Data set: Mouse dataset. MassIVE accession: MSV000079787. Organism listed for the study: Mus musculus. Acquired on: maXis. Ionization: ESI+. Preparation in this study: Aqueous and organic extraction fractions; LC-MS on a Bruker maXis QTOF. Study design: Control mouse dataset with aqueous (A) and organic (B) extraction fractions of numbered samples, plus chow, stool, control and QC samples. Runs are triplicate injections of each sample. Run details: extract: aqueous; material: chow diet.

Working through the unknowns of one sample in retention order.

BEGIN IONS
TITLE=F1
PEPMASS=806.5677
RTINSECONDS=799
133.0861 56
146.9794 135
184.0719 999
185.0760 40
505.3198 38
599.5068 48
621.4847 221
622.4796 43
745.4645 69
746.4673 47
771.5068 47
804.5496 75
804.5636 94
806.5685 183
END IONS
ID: C46H81NO8P+; most likely C46H80NO8P as [M+H]+. No structure assigned. Class: Glycerophospholipids. Confidence 0.89.
Peak assignments: m/z 184.0719 C5H15NO4P+

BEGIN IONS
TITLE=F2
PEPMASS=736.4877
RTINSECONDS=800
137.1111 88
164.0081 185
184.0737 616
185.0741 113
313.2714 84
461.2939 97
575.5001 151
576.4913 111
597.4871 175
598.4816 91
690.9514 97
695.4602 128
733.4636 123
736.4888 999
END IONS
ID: Tentative composition C41H71NO8P+. A better scan would help confirm this.

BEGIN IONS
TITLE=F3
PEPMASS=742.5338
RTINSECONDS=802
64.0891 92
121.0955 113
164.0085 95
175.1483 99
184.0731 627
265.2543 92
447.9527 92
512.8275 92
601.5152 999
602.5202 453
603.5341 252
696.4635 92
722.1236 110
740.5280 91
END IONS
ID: Tentative composition C41H77NO8P+. Class: Glycerophospholipids. Confidence 0.86.
Peak assignments: m/z 175.1483 C13H19+; m/z 184.0731 C5H15NO4P+; m/z 601.5152 C39H69O4+; m/z 603.5341 C39H71O4+

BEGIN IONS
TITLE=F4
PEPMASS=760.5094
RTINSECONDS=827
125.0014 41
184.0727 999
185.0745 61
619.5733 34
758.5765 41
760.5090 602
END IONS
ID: Probably PS 34:2, C40H74NO10P, as [M+H]+. Confidence 0.78.
Peak assignments: m/z 184.0727 C5H15NO4P+; m/z 760.5090 C40H75NO10P+ (precursor)

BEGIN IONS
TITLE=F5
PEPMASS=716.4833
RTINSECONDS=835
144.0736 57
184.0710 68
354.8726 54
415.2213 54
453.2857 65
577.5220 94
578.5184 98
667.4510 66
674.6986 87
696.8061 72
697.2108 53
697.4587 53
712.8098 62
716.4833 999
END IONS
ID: Tentatively the lipid PS O-32:3 (C38H70NO9P, [M+H]+).

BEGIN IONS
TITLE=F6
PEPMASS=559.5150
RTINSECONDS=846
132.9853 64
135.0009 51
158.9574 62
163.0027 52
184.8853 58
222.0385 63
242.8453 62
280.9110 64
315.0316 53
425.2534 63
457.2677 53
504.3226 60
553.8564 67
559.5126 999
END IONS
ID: Tentative composition C34H68N2NaO2+. Another ion of the same compound would help confirm this.

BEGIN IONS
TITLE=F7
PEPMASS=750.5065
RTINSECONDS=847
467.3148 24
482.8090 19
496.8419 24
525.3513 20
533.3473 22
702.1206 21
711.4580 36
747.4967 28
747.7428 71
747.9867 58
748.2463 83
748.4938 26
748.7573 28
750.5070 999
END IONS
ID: Tentative composition C42H73NO8P+. A better scan would help confirm this.

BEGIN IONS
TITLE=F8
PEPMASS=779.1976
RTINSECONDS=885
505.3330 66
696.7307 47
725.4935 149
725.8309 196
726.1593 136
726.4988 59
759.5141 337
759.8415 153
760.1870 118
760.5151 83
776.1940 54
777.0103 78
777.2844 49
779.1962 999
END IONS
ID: Tentative composition C33H40NaO20+.

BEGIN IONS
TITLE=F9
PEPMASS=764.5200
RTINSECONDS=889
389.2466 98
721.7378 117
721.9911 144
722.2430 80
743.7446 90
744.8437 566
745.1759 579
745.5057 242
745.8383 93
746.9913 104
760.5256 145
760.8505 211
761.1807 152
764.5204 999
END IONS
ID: Tentative composition C43H75NO8P+. A better scan would help confirm this.

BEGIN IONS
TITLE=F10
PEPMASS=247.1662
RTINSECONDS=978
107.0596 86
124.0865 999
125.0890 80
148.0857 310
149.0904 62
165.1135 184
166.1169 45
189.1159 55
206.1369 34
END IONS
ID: Tentative composition C12H19N6+. The call may need more than this one scan. Confidence 0.62.
Peak assignments: m/z 107.0596 C6H7N2+; m/z 124.0865 C6H10N3+; m/z 148.0857 C8H10N3+ (C4H9N3 lost); m/z 165.1135 C8H13N4+ (C4H6N2 lost)

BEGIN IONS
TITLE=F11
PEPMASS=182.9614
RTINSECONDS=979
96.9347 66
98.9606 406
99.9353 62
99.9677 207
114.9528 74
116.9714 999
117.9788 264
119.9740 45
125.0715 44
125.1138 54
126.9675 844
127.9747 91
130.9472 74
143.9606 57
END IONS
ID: Reads as inorganic or metal-containing ion. Confidence 0.80.

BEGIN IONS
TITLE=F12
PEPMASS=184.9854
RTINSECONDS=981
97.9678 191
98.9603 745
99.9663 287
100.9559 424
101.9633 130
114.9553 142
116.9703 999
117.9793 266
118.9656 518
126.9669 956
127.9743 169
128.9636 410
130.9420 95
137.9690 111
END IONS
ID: Reads as inorganic or metal-containing ion. Confidence 0.80.
